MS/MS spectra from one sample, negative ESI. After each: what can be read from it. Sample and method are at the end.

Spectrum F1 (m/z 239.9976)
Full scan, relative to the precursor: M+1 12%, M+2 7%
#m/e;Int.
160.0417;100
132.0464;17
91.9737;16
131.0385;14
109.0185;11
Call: Tentative composition C9H6NO5S-. Retention 4.4 min. Collision energy 53.
Annotated peaks: m/z 131.0385 C8H5NO-•; m/z 132.0464 C8H6NO- loss of CO4S; m/z 160.0417 C9H6NO2- loss of SO3

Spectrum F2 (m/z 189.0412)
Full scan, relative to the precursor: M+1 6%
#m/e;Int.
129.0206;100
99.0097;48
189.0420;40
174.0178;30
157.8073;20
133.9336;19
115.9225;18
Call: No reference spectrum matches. Formula: undetermined. Mass differences fit C2H4O2 to 129.0206. Retention 4.2 min. Collision energy 53.

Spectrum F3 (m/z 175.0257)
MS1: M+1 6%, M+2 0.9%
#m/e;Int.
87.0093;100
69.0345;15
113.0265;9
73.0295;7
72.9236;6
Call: Tentative composition C6H7O6-. Retention 5.8 min. Collision energy 53.
Annotated peaks: m/z 69.0345 C4H5O- loss of C2H2O5; m/z 73.0295 C3H5O2- loss of C3H2O4; m/z 87.0093 C3H3O3- loss of C3H4O3

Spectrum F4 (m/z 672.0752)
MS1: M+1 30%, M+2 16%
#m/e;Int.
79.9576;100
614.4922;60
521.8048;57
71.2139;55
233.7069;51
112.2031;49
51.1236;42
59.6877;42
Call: Reads as inorganic or metal-containing ion. A better scan would help confirm this. Retention 4.6 min. Collision energy 53.

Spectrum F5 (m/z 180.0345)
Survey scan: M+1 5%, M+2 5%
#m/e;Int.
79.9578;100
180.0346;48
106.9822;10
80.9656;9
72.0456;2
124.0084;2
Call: Reads as inorganic or metal-containing ion. Retention 5.8 min. Collision energy 53.

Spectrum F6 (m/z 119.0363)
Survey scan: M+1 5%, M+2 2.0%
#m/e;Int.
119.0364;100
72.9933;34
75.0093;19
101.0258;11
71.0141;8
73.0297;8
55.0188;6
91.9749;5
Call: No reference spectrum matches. Formula: undetermined. Mass differences fit H2O to 101.0258. Retention 4.9 min. Collision energy 53.

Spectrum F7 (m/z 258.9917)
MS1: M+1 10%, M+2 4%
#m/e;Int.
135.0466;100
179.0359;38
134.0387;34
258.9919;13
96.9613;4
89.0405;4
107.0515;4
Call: Tentative composition C9H7O7S-. This spectrum alone may not be enough to confirm it. Retention 4.4 min. Collision energy 53.
Annotated peaks: m/z 89.0405 C7H5- loss of C2H2O7S; m/z 96.9613 HO4S- loss of C9H6O3; m/z 134.0387 C8H6O2-•; m/z 135.0466 C8H7O2- loss of CO5S; m/z 179.0359 C9H7O4- loss of SO3; m/z 258.9919 C9H7O7S- (precursor)
Ranked candidates for C9H8O7S [M-H]-: caffeic acid 3-sulfate, O=C(O)C=Cc1ccc(O)c(OS(=O)(=O)O)c1, p=8%; Caffeic acid 4-O-sulfate, O=C(O)C=Cc1ccc(OS(=O)(=O)O)c(O)c1, p=7%; none of these, p=85%

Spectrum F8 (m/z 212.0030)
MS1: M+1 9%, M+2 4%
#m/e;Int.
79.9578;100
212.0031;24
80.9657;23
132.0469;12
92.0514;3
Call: Reads as inorganic or metal-containing ion. Retention 4.5 min. Collision energy 53.

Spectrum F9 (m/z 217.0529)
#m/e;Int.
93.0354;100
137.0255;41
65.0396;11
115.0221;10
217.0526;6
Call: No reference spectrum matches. Formula: undetermined. The spectrum may be mixed. Retention 4.4 min. Collision energy 53.

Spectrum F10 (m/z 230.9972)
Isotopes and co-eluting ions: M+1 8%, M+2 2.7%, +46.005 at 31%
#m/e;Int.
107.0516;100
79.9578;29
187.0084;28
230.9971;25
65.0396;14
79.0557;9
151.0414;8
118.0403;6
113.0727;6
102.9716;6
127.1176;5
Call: Likely 3-Hydroxyphenylaceitic acid sulfate, O=C(O)Cc1cccc(OS(=O)(=O)O)c1 (C8H8O6S, [M-H]-). Retention 5.2 min. Collision energy 53.
Annotated peaks: m/z 65.0396 C5H5- loss of C3H2O6S; m/z 79.0557 C6H7- loss of C2O6S; m/z 107.0516 C7H7O- loss of CO5S; m/z 151.0414 C8H7O3- (piece *Oc1cccc(CC(=O)O)c1); m/z 187.0084 C7H7O4S- loss of CO2; m/z 230.9971 C8H7O6S- (precursor)
Ranked candidates for C8H8O6S [M-H]-: 3-Hydroxyphenylaceitic acid sulfate, O=C(O)Cc1cccc(OS(=O)(=O)O)c1, p=78%; none of these, p=22%

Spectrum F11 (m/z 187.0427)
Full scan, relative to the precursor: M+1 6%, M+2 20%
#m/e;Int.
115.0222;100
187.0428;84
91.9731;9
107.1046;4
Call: Tentative composition C8H11O3S-. A better scan would help confirm this. Retention 4.4 min. Collision energy 53.
Annotated peaks: m/z 115.0222 C5H7OS- loss of C3H4O2; m/z 187.0428 C8H11O3S- (precursor)

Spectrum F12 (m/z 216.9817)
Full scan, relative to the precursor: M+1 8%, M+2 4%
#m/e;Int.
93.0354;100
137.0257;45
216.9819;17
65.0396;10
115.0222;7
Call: Tentative composition C7H5O6S-. Class: Organic sulfuric acids and derivatives. Retention 4.5 min. Collision energy 53.
Annotated peaks: m/z 65.0396 C5H5- loss of C2O6S; m/z 93.0354 C6H5O- loss of CO5S; m/z 137.0257 C7H5O3- loss of SO3; m/z 216.9819 C7H5O6S- (precursor)
Ranked candidates for C7H6O6S [M-H]-: 4-Hydroxybenzoic acid sulfate, O=C(O)c1ccc(OS(=O)(=O)O)cc1, p=11%; 3-Hydroxybenzoic acid sulfate, O=C(O)c1cccc(OS(=O)(=O)O)c1, p=10%; none of these, p=79%

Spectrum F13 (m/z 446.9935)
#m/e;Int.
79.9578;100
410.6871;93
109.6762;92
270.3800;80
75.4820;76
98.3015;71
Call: Tentative composition C16H12N2NaO8S2-. Another ion of the same compound would help confirm this. Some main peaks are unassigned, so the spectrum may be mixed. Retention 5.0 min. Collision energy 53.

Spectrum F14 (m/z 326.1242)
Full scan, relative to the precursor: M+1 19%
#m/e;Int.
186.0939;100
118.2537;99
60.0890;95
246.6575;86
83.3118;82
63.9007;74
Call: Tentative composition C15H20NO7-. Some main peaks are unassigned, so the spectrum may be mixed. Retention 6.1 min. Collision energy 53.

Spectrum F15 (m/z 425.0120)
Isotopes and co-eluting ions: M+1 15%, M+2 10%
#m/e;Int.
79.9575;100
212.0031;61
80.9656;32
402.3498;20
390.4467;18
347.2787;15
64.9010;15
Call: Tentative composition C16H13N2O8S2-. Retention 4.9 min. Collision energy 53.
Annotated peaks: m/z 80.9656 HO3S-; m/z 212.0031 C8H6NO4S-

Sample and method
Species: Rattus norvegicus
Mass spectrometer: Thermo Q Exactive Orbitrap
Material: serum
Treatment: vehicle (saline)
Time: 3 weeks treatment
Health: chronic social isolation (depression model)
This injection: group: Chronic social isolation
Title: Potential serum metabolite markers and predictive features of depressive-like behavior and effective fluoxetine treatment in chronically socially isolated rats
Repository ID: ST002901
